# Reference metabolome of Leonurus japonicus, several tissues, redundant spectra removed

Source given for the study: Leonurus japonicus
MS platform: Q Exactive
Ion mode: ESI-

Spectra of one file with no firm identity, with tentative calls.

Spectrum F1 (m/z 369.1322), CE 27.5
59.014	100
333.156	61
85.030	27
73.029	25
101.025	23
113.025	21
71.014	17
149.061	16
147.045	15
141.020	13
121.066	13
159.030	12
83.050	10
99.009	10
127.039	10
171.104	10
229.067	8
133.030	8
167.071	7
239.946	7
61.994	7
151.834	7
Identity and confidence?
Ion formula probably C15H26ClO8-. (p = 0.68).
Assigned peaks: 333.156 C15H25O8- (loss of HCl) | 171.104 C9H15O3- (loss of C6H11ClO5) | 167.071 C9H11O3- | 159.030 C6H7O5- | 149.061 C9H9O2- | 147.045 C9H7O2- | 141.020 C6H5O4- | 133.030 C8H5O2- | 121.066 C8H9O- | 113.025 C5H5O3- | 101.025 C4H5O3- | 99.009 C4H3O3- | 85.030 C4H5O2- | 83.050 C5H7O- | 73.029 C3H5O2- | 71.014 C3H3O2- | 59.014 C2H3O2-
Possible structures for C15H26O8 [M+Cl]- (probability): OCC1OC(OC2OC(CO)C3CCCCC23)C(O)C(O)C1O, p=12% | not listed, p=88%

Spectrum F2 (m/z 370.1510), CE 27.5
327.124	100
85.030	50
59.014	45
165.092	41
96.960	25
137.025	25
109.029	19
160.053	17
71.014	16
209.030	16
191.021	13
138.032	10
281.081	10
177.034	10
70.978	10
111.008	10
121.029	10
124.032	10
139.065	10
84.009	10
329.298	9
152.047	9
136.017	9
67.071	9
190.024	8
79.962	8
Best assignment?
Fragments with one fitting formula: 109.029 C6H5O2-, 85.030 C4H5O2-, 84.009 C3H2NO2-, 71.014 C3H3O2-, 59.014 C2H3O2-. No formula scored well. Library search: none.

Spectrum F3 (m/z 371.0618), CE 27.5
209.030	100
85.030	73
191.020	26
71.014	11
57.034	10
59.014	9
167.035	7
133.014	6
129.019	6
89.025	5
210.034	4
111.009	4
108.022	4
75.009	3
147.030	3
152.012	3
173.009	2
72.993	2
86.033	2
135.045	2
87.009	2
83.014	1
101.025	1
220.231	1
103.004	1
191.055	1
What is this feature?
[M-H]- of C15H16O11; best candidate, uncertain: 2-O-caffeoylglucaric acid, O=C(C=Cc1ccc(O)c(O)c1)OC(C(=O)O)C(O)C(O)C(O)C(=O)O. (p = 0.66).
Assigned peaks: 209.030 C6H9O8- (loss of C9H6O3) | 191.020 C6H7O7- (loss of C9H8O4) | 167.035 C8H7O4- | 133.014 C4H5O5- | 129.019 C5H5O4- | 89.025 C3H5O3- | 85.030 C4H5O2- | 71.014 C3H3O2- | 59.014 C2H3O2- | 57.034 C3H5O-
Possible structures for C15H16O11 [M-H]- (probability): 2-O-caffeoylglucaric acid, O=C(C=Cc1ccc(O)c(O)c1)OC(C(=O)O)C(O)C(O)C(O)C(=O)O, p=66% | O=C(C=Cc1ccc(O)c(O)c1)OC(=O)C(O)C(O)C(O)C(O)C(=O)O, p=7% | not listed, p=27%
